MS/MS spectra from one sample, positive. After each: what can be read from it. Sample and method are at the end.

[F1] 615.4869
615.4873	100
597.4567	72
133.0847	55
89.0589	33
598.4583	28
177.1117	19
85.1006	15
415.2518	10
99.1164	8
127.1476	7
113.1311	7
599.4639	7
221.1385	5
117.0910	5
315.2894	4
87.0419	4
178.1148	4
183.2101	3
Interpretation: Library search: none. No confident formula. Fragments with one fitting formula: 127.1476 C9H19+, 117.0910 C6H13O2+, 113.1311 C8H17+, 99.1164 C7H15+, 89.0589 C4H9O2+, 85.1006 C6H13+. Observed at 6.6 min.

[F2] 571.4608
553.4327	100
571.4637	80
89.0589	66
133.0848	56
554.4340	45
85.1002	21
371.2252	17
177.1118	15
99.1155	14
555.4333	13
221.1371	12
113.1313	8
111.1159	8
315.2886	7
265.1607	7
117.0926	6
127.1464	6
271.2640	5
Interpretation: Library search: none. No confident formula. Fragments with one fitting formula: 113.1313 C8H17+, 111.1159 C8H15+, 89.0589 C4H9O2+, 85.1002 C6H13+. Observed at 6.6 min.

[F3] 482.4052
465.3781	100	C25H53O7+ loss of NH3
482.4034	44	precursor
89.0592	28
283.1713	20
133.0848	19
466.3846	16
177.1118	11
467.3774	7
85.1021	6
221.1368	6
99.1161	5	C7H15+
119.0851	4
384.7404	4
113.1309	4
466.3394	4
315.2899	3
266.1706	3
283.1198	3
Interpretation: Ion C25H56NO7+, likely [M+NH4]+ of C25H52O7; structure open. Observed at 6.6 min.
Ranked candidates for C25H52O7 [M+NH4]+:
  33% CCCCCCCCCCCCCOCCOCCOCCOCCOCCOCCO
  15% CC(C)CCCCCCCCCCOCCOCCOCCOCCOCCOCCO
  52% not listed

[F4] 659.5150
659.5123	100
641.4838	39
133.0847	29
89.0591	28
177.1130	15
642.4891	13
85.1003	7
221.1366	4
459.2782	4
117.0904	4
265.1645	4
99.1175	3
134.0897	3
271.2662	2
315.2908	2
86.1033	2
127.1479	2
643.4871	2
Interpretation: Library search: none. No confident formula. Fragments with one fitting formula: 99.1175 C7H15+, 89.0591 C4H9O2+, 85.1003 C6H13+. Observed at 6.6 min.

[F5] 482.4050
465.3789	100	C25H53O7+ loss of NH3
482.4059	40	precursor
133.0854	28
466.3821	25
89.0589	19
283.1725	13	C12H27O7+
177.1122	10
85.0999	5	C6H13+
384.2378	4
113.1320	4
271.2675	4
221.1448	3
467.3918	3
127.1487	3
117.0903	2
100.1172	2
421.3470	2
91.0778	2
Interpretation: Ion C25H56NO7+, likely [M+NH4]+ of C25H52O7; structure open. Likely class: Organooxygen compounds. Observed at 6.6 min.
Ranked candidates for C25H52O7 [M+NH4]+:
  33% CCCCCCCCCCCCCOCCOCCOCCOCCOCCOCCO
  15% CC(C)CCCCCCCCCCOCCOCCOCCOCCOCCOCCO
  52% not listed

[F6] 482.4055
465.3785	100	C25H53O7+ loss of NH3
482.4048	45	precursor
466.3831	33
283.1745	23	C12H27O7+
89.0591	21
133.0850	16
177.1123	8
221.1394	5
85.1003	5	C6H13+
467.3841	5
99.1160	4	C7H15+
113.1305	4
271.2665	4
125.1332	3
239.1455	3
134.0900	3
117.0888	2
466.3228	2
Interpretation: Ion C25H56NO7+, likely [M+NH4]+ of C25H52O7; structure open. Observed at 6.6 min.
Ranked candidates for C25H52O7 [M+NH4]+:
  33% CCCCCCCCCCCCCOCCOCCOCCOCCOCCOCCO
  15% CC(C)CCCCCCCCCCOCCOCCOCCOCCOCCOCCO
  52% not listed

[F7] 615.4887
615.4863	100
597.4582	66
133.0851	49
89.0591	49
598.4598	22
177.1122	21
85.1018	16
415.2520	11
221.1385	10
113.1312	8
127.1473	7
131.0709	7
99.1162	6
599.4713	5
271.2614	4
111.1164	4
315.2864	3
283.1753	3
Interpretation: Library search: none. No confident formula. Fragments with one fitting formula: 127.1473 C9H19+, 113.1312 C8H17+, 111.1164 C8H15+, 99.1162 C7H15+, 89.0591 C4H9O2+, 85.1018 C6H13+. Observed at 6.6 min.

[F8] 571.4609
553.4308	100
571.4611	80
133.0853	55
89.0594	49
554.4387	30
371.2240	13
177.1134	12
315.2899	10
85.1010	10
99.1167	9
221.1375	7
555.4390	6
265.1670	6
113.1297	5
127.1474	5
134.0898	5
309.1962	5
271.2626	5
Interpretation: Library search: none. No confident formula. Fragments with one fitting formula: 127.1474 C9H19+, 99.1167 C7H15+, 89.0594 C4H9O2+, 85.1010 C6H13+. Observed at 6.6 min.

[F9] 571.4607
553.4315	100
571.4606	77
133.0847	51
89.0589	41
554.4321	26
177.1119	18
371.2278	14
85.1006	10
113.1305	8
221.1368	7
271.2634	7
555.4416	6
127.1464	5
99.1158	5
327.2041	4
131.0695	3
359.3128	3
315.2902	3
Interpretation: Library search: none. No confident formula. Fragments with one fitting formula: 99.1158 C7H15+, 89.0589 C4H9O2+, 85.1006 C6H13+. Observed at 6.6 min.

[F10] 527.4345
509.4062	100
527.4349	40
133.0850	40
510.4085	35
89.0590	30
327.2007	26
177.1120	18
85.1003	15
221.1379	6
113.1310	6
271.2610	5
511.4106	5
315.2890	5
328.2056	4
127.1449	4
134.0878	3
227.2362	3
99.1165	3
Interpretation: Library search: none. No confident formula. Fragments with one fitting formula: 89.0590 C4H9O2+, 85.1003 C6H13+. Observed at 6.6 min.

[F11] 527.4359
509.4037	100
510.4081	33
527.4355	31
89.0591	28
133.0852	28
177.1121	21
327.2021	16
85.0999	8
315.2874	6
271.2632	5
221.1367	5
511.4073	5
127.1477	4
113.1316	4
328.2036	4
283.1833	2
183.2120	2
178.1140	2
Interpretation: Ion C27H60NO8+, likely [M+NH4]+ of C27H56O8; structure open. What was isolated is the M+1 isotope of that ion. Observed at 6.6 min.

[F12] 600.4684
600.4681	100	precursor
133.0849	63	C6H13O3+
597.4558	50
89.0588	50	C4H9O2+
583.4457	31
177.1118	25	C8H17O4+
415.2544	20	C18H39O10+
598.4610	18
85.1015	14	C6H13+
113.1314	10	C8H17+
584.4492	9
271.2601	9
99.1162	8	C7H15+
131.0682	8
221.1380	7	C10H21O5+
416.2484	6	C17H38NO10+
117.0917	6
127.1467	5
Interpretation: [M+NH4]+ of C30H62O10; probably Polidocanol, CCCCCCCCCCCCOCCOCCOCCOCCOCCOCCOCCOCCOCCO or a near isomer. Observed at 6.7 min.
Ranked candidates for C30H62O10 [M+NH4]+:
  37% Polidocanol, CCCCCCCCCCCCOCCOCCOCCOCCOCCOCCOCCOCCOCCO
  63% not listed

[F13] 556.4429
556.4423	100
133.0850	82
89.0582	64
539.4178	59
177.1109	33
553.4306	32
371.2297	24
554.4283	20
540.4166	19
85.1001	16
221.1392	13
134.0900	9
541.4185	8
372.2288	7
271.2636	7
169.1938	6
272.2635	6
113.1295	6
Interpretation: Composition C28H62NO9+; not identified further. A better scan would help confirm this. Observed at 6.7 min.

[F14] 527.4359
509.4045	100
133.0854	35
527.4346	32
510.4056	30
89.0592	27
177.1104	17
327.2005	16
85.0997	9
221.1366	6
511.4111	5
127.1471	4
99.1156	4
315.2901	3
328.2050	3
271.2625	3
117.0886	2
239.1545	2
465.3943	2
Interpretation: Best ion formula, uncertain: C27H60NO8+. What was isolated is the M+1 isotope of that ion. Observed at 6.7 min.

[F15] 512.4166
495.3866	100	C26H55O8+ loss of NH3
89.0592	83	C4H9O2+
512.4144	67	precursor
133.0854	64	C6H13O3+
509.4072	47
327.2018	37	C14H31O8+
177.1107	29	C8H17O4+
510.4094	26
496.3915	25
85.1002	19	C6H13+
113.1328	17	C8H17+
99.1151	16
221.1361	11
265.1631	9	C12H25O6+
257.2511	9
213.2188	7
272.2629	7
301.2643	7
Interpretation: [M+NH4]+ of C26H54O8; a weak lead is Dodecylheptaglycol, CCCCCCCCCCCCOCCOCCOCCOCCOCCOCCOCCO or something close to it. Observed at 6.7 min.
Ranked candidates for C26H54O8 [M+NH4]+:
  65% Dodecylheptaglycol, CCCCCCCCCCCCOCCOCCOCCOCCOCCOCCOCCO
  35% not listed

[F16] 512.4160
495.3904	100	C26H55O8+ loss of NH3
512.4120	90	precursor
89.0591	77	C4H9O2+
133.0853	76	C6H13O3+
177.1120	59	C8H17O4+
509.4067	56
327.2003	43	C14H31O8+
510.4076	38
496.3947	34
85.1007	27	C6H13+
257.2466	20	C16H33O2+
99.1149	18
328.2034	17
315.2901	14
221.1411	14	C13H19NO2+•
271.2641	14
239.1526	13
90.0613	12
Interpretation: [M+NH4]+ of C26H54O8; a weak lead is Dodecylheptaglycol, CCCCCCCCCCCCOCCOCCOCCOCCOCCOCCOCCO or something close to it. Observed at 6.7 min.
Ranked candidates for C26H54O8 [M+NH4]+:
  65% Dodecylheptaglycol, CCCCCCCCCCCCOCCOCCOCCOCCOCCOCCOCCO
  35% not listed

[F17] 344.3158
344.3161	100	precursor
106.0856	93	C4H12NO2+
88.0745	33	C4H10NO+
283.2615	13	C18H35O2+ loss of C2H7NO
326.3058	7	C20H40NO2+ loss of H2O
342.2700	3
284.2670	3
107.0879	3
Interpretation: [M+H]+ of C20H41NO3; probably N,N-bis(2-hydroxyethyl)hexadecanamide, CCCCCCCCCCCCCCCC(=O)N(CCO)CCO or a near isomer. Observed at 6.7 min.
Ranked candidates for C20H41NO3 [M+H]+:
  78% N,N-bis(2-hydroxyethyl)hexadecanamide, CCCCCCCCCCCCCCCC(=O)N(CCO)CCO
  22% not listed

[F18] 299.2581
299.2579	100	precursor
141.1259	33
83.0857	29	C6H11+
263.2359	27	C18H31O+ loss of 2 H2O
97.1008	21	C7H13+
253.2522	21	C17H33O+ loss of CH2O2
245.2261	16	C18H29+ loss of 3 H2O
95.0852	16	C7H11+
281.2446	15
81.0684	14
123.1168	12	C9H15+
207.1732	11
107.0836	8
125.1312	7	C9H17+
179.1830	6
109.1023	5
119.0867	5
133.0978	5
Interpretation: Ion C18H35O3+, likely [M+H]+ of C18H34O3; structure open. Observed at 6.7 min.
Ranked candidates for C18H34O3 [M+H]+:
  27% 10-Oxooctadecanoic acid, CCCCCCCCC(=O)CCCCCCCCC(=O)O
  6% FA 18:1+1O, CCCCCCCCC1OC1CCCCCCCC(=O)O
  67% not listed

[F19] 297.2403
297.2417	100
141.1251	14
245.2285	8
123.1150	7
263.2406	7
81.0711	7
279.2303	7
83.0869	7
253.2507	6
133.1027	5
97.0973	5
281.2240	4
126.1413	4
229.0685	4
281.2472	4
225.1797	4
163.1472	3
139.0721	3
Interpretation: Best ion formula, uncertain: C18H33O3+. A better scan would help confirm this. Observed at 6.7 min.

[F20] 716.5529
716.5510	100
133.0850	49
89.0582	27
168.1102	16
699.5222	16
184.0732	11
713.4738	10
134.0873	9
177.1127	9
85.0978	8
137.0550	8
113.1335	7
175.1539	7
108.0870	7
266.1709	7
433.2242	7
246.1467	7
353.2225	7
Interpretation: Best ion formula, uncertain: C36H78NO12+. Observed at 6.8 min.

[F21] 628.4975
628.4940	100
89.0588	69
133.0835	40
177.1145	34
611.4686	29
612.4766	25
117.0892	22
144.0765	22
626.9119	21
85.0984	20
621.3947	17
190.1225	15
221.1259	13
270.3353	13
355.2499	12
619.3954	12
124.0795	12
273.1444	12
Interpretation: Best ion formula, uncertain: C32H70NO10+. Observed at 6.8 min.

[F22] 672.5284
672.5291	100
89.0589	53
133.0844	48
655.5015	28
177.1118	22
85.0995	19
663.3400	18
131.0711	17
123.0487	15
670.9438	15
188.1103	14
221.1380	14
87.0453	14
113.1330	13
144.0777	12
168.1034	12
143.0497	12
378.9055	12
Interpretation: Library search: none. No confident formula. Neutral losses: NH3 to 655.5015. Fragments with one fitting formula: 113.1330 C8H17+, 89.0589 C4H9O2+. Observed at 6.8 min.

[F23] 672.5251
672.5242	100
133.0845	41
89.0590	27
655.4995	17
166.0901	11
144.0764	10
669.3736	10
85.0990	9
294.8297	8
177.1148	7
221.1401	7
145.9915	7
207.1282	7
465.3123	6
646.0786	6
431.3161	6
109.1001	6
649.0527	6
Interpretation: Best ion formula, uncertain: C34H74NO11+. Observed at 6.8 min.

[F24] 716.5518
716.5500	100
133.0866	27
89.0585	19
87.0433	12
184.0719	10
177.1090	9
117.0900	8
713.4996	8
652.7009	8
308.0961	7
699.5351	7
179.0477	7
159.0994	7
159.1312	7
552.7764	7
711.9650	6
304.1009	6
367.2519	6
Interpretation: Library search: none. No confident formula. Fragments with one fitting formula: 89.0585 C4H9O2+, 87.0433 C4H7O2+. Observed at 6.8 min.

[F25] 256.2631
256.2642	100	precursor
200.2011	25	C12H26NO+ loss of C4H8
155.0167	6
201.2052	2
200.2471	1
88.0704	1
166.1104	1
239.1514	1
172.0498	1
210.1496	1
81.0674	1
244.9825	1
102.0919	1	C5H12NO+
161.9222	1
Interpretation: Best ion formula, uncertain: C16H34NO+. A better scan would help confirm this. Observed at 6.8 min.

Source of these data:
Organism or sample type: Homo sapiens
Acquired on: maXis
Preparation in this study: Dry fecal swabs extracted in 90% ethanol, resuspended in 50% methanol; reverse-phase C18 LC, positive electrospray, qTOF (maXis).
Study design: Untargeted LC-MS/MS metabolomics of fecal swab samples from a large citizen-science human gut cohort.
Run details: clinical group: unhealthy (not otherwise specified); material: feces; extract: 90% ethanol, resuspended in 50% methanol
Data set: AmericanGut3K dataset
MassIVE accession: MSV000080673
